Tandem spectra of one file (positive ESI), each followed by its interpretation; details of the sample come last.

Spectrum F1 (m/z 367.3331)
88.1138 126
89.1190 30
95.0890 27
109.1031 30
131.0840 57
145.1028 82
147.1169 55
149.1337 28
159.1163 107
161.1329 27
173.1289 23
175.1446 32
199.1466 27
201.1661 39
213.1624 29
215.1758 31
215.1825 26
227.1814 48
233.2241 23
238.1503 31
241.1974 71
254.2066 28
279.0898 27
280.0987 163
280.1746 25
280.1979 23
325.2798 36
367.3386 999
Low-mass fragments fit 161.1329 C12H17+, 159.1163 C12H15+, 147.1169 C11H15+. No formula scored well. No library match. Retention time: 10.8 min.

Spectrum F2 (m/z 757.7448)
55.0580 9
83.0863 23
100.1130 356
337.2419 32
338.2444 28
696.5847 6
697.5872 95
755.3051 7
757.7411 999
Low-mass fragments fit 100.1130 C6H14N+, 83.0863 C6H11+. No formula scored well. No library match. Retention time: 9.2 min.

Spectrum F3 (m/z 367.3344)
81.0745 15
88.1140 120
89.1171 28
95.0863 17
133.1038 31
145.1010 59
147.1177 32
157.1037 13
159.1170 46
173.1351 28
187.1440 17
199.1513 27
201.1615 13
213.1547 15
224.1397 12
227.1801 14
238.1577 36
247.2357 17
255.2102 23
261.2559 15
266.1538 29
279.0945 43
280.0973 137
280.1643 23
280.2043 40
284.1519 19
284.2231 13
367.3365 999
Best ion formula, uncertain: C27H43+. A better scan would help confirm this. Retention time: 9.7 min.

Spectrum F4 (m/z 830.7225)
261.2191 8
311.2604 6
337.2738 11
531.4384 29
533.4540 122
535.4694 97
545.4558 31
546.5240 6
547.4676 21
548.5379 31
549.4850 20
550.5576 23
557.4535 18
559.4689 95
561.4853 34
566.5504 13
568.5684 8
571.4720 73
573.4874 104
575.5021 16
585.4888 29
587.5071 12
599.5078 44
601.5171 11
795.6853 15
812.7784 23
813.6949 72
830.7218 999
Composition C52H96NO6+; not identified further. Retention time: 9.8 min.

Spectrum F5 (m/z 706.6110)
133.0972 18
135.1144 27
147.1148 41
161.1328 20
165.1610 22
175.1461 24
184.0704 58
203.1717 37
233.2232 28
243.2059 43
259.2480 25
287.2759 27
303.2313 46 C20H31O2+
311.2716 18
367.3384 350
369.3517 999 C27H45+
370.3608 25
385.3426 26
641.6386 64
671.5598 108
671.5818 195
686.6107 34
688.5667 21
688.6868 127
689.5892 21
689.6823 62
689.7204 33
706.6142 370 C47H80NO3+ (precursor)
Probably CE 20:4;O, C47H76O3, as [M+NH4]+. A better scan would help confirm this. Estimated probability 0.73. Retention time: 9.2 min.

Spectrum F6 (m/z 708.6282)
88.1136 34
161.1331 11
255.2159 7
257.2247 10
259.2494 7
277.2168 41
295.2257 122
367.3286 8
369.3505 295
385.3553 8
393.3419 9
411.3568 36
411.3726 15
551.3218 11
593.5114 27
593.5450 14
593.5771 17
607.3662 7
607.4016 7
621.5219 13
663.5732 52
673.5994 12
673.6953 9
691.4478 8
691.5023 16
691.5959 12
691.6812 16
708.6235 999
Losses from the precursor: C2H7N to 663.5732. Formula candidates: C47H82NO3+ (54% of fragment height). Under C47H82NO3+: fragments: 663.5732 C45H75O3+, 621.5219 C42H69O3+, 369.3505 C27H45+, 295.2257 C18H31O3+, 277.2168 C18H29O2+. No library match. Retention time: 9.4 min.

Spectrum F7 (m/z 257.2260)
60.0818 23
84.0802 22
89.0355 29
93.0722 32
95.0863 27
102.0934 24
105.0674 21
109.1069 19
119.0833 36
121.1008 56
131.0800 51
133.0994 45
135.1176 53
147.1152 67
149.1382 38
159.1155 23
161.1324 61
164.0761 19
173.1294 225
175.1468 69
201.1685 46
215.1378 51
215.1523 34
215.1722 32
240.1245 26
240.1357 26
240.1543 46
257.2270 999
Best ion formula, uncertain: C19H29+. This spectrum alone may not be enough to confirm it. Retention time: 10.9 min.

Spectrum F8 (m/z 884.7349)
88.1131 10
313.2714 6
337.2764 8
549.4907 8
571.4744 5
573.4877 329 C37H65O4+
575.5029 456 C37H67O4+
587.4688 10
597.4860 8
601.5200 6
611.4659 23 C39H63O5+
613.4847 13
625.5164 17
703.5416 6
849.7082 5
867.7023 145
884.7364 999 C55H98NO7+ (precursor)
Best ion formula, uncertain: C55H98NO7+. Retention time: 9.5 min.

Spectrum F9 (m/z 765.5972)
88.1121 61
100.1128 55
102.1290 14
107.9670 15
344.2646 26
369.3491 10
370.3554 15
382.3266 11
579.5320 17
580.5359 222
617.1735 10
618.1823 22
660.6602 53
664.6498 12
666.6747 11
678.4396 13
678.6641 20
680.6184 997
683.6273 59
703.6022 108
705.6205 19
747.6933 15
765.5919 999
Low-mass fragments fit 100.1128 C6H14N+, 88.1121 C5H14N+. No formula scored well. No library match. Retention time: 9.2 min.

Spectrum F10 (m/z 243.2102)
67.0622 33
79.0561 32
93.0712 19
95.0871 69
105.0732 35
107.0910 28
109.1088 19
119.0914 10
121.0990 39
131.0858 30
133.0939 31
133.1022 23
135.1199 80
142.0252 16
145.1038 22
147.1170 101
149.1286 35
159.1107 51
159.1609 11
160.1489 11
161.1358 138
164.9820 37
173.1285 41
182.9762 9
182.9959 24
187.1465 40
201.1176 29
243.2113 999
Composition C18H27+; not identified further. A better scan would help confirm this. Retention time: 10.9 min.

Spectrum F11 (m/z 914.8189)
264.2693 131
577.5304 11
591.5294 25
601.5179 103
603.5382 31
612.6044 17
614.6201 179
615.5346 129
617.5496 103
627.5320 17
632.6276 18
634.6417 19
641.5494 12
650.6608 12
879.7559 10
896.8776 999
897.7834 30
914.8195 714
Composition C58H108NO6+; not identified further. Retention time: 10.6 min.

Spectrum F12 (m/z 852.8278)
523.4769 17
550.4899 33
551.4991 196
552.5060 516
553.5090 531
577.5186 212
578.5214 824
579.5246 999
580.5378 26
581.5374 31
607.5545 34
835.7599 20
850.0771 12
Best ion formula, uncertain: C54H108NO5+. The selected precursor is its M+2 isotope peak. Retention time: 10.6 min.

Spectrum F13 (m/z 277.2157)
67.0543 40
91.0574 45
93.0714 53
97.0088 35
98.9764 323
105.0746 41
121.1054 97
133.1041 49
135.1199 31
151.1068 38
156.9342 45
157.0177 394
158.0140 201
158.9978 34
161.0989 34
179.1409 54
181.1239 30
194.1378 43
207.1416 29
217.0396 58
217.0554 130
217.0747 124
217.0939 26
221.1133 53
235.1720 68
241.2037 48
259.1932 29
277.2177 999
Composition C18H29O2+; not identified further. A better scan would help confirm this. Some main peaks are unassigned, so the spectrum may be mixed. Retention time: 9.4 min.

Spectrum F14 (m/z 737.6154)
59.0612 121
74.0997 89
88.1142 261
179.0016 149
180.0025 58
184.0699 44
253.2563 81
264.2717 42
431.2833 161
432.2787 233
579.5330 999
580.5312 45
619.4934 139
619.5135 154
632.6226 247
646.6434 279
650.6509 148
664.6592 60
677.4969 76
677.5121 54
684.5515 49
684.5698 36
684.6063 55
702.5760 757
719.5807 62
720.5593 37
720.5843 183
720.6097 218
Best ion formula, uncertain: C47H81N2O4+. Another ion of the same compound would help confirm this. Retention time: 9.0 min.

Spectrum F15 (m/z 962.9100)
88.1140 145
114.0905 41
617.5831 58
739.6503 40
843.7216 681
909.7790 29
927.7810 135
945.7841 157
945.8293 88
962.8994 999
Best ion formula, uncertain: C61H120NO6+. Retention time: 10.8 min.

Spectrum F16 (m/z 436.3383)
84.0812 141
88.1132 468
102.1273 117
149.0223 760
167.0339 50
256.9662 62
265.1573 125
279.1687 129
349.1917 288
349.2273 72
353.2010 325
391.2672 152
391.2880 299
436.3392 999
Low-mass fragments fit 102.1273 C6H16N+, 84.0812 C5H10N+. No formula scored well. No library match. Retention time: 10.8 min.

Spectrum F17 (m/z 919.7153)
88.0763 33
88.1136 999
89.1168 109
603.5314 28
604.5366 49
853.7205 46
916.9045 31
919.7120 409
Composition C57H100KO6+; not identified further. Another ion of the same compound would help confirm this. Retention time: 10.3 min.

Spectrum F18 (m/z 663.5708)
135.1166 17
147.1173 25
149.1308 11
161.1326 26
175.1474 16
179.1431 25
189.1643 12
203.1795 12
215.1774 12
219.2109 10
229.1969 12
233.2260 16
243.2105 22
247.2439 10
257.2265 13
259.2448 14
273.2601 11
277.2159 145 C18H29O2+
287.2724 14
295.2266 303 C18H31O3+
369.3517 999 C27H45+
495.2638 12
576.4140 10
663.5684 369 C45H75O3+ (precursor)
Likely formula C45H74O3 ([M+H]+, ion C45H75O3+). Class: Steroids and steroid derivatives. Estimated probability 1.00. Retention time: 9.4 min.
Chance of each structure for C45H74O3 [M+H]+: CCCCCc1oc(CCCCCCC(=O)OC2CCC3(C)C(=CCC4C3CCC3(C)C(C(C)CCCC(C)C)CCC43)C2)c(C)c1C 14%; something else 86%

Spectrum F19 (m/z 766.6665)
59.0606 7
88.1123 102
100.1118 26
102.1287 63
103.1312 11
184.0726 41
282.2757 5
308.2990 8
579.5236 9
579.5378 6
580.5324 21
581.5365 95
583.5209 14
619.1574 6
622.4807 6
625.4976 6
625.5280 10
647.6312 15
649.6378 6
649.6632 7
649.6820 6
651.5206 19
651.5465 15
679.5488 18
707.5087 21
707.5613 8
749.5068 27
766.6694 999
Low-mass fragments fit 100.1118 C6H14N+, 88.1123 C5H14N+, 59.0606 C2H7N2+. No formula scored well. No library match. Retention time: 9.0 min.

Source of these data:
Sample origin: Homo sapiens
Sample: material: plasma; treatment: rest; clinical group: scleroderma, high risk, normal pulmonary pressures; method: reversed-phase LC-MS, positive mode, QTOF
Data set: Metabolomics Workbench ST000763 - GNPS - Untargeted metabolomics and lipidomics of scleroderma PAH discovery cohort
